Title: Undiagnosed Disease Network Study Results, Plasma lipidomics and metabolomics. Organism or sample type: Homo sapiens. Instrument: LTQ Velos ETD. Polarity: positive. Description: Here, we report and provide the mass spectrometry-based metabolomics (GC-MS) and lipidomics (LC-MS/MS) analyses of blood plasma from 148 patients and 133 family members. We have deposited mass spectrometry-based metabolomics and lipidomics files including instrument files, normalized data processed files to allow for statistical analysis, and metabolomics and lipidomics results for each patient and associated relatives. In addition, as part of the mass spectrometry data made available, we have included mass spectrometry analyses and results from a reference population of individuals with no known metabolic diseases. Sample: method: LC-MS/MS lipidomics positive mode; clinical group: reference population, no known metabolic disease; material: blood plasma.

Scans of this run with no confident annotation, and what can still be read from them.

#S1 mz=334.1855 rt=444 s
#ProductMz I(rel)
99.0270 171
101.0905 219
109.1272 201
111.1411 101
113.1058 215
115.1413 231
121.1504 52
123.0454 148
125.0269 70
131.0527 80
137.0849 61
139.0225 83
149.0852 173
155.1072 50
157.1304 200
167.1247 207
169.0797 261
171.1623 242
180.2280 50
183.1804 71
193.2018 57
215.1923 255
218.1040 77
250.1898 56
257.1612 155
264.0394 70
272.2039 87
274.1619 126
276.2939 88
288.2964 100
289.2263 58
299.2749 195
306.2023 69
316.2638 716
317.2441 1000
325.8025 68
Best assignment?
The ion is C15H28NO7+. A better scan would help confirm this.

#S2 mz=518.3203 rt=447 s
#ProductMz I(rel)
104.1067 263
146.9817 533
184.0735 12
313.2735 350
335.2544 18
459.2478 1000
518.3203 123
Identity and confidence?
A weak lead: LPC 16:0, C24H50NO7P, [M+Na]+. (p = 0.64).
Peak formulas, by exact mass: 518.3203 precursor; 459.2478 C21H41NaO7P+; 313.2735 C19H37O3+; 146.9817 C2H5NaO4P+; 104.1067 C5H14NO+

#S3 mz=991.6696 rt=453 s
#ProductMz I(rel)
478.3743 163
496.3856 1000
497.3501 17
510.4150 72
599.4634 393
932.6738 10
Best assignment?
The ion is C48H101N2O14P2+. A better scan would help confirm this. (p = 0.96).
Peak formulas, by exact mass: 510.4150 C30H56NO5+; 478.3743 C25H52NO7+

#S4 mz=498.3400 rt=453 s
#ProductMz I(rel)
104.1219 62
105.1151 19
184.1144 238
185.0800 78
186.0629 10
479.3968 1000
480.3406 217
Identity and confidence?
Ion formula probably C27H48NO7+. A better scan would help confirm this. Much of the strong signal is not assigned to this ion.

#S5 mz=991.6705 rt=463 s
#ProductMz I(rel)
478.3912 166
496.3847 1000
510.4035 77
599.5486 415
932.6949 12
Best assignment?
The ion is C48H101N2O14P2+. A better scan would help confirm this. (p = 0.97).
Peak formulas, by exact mass: 496.3847 C25H54NO8+

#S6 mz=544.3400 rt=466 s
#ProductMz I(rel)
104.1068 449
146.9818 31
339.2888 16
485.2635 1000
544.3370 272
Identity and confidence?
Likely the lipid LPC 20:4 (C28H50NO7P, [M+H]+). (p = 0.87).
Peak formulas, by exact mass: 544.3370 precursor; 485.2635 C25H42O7P+; 104.1068 C5H14NO+

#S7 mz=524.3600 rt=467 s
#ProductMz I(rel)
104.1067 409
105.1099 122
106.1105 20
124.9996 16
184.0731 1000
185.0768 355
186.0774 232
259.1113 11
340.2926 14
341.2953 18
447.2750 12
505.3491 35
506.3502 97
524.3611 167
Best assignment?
Ion formula probably C26H53NO7P+. What was isolated is the M+2 isotope of that ion. (p = 0.84)

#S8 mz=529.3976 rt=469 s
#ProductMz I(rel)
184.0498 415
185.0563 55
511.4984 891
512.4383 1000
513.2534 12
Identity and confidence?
Ion formula probably C32H53N2O4+. A better scan would help confirm this. Much of the strong signal is not assigned to this ion.

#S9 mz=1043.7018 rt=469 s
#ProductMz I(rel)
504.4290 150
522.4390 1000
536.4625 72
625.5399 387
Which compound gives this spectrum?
The ion is C52H105N2O14P2+. A better scan would help confirm this. Much of the strong signal is not assigned to this ion.

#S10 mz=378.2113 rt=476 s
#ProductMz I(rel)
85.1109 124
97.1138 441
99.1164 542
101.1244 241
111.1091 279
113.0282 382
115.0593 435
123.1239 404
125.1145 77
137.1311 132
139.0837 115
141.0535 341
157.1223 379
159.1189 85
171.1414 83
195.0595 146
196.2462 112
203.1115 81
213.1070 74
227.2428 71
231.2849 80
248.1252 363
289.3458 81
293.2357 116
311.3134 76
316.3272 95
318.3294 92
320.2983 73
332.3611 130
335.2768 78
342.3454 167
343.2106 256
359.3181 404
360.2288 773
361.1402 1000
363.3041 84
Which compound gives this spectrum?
Fragments with one fitting formula: 157.1223 C9H17O2+, 99.1164 C7H15+. No confident formula. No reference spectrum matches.

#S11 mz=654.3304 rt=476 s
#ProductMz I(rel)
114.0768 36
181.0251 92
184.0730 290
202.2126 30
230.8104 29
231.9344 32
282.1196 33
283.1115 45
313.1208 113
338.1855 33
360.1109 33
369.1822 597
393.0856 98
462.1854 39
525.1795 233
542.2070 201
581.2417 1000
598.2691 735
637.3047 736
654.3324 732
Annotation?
Ion formula probably C33H54NO8P2+. A better scan would help confirm this. (p = 0.79).
Peak formulas, by exact mass: 654.3324 precursor; 637.3047 C33H51O8P2+; 598.2691 C29H46NO8P2+; 581.2417 C29H43O8P2+; 542.2070 C25H38NO8P2+; 525.1795 C25H35O8P2+; 393.0856 C15H23O8P2+; 369.1822 C19H30O5P+; 283.1115 C21H15O+; 184.0730 C5H15NO4P+; 181.0251 C5H10O5P+

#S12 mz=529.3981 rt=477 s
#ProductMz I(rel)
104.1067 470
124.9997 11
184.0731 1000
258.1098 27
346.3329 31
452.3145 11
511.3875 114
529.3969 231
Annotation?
Losses from the precursor: H2O to 511.3875. Tentative formulas, best first: C32H53N2O4+ (89% of fragment height); C25H58N2O7P+ (100% of fragment height). If right, neutral C32H52N2O4, [M+H]+. Under C32H53N2O4+: peaks explained: 511.3875 C32H51N2O3+, 104.1067 C5H14NO+. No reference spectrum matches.

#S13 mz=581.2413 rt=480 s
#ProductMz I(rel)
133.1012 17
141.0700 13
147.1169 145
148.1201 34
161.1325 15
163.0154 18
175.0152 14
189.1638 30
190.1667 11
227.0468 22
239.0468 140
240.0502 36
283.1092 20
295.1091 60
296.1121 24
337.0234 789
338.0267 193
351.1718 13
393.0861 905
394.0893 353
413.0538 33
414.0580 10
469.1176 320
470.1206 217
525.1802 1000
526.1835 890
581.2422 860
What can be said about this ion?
Losses from the precursor: C4H8 to 525.1802. Fragments with one fitting formula: 147.1169 C11H15+. No confident formula. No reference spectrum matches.

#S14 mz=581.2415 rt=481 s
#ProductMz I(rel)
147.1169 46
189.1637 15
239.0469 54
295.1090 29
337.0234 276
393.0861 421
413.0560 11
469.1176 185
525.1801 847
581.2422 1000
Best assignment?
Losses from the precursor: C4H8 to 525.1801. Fragments with one fitting formula: 147.1169 C11H15+. Tentative formulas, best first: C29H43O8P2+ (100% of fragment height). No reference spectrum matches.

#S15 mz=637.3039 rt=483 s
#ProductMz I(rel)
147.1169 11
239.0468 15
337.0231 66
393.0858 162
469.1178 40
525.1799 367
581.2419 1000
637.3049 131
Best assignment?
Ion formula probably C33H51O8P2+. This ion alone may not settle the call. (p = 0.67).
Peak formulas, by exact mass: 637.3049 precursor; 581.2419 C29H43O8P2+; 525.1799 C25H35O8P2+; 469.1178 C21H27O8P2+; 393.0858 C15H23O8P2+; 337.0231 C11H15O8P2+
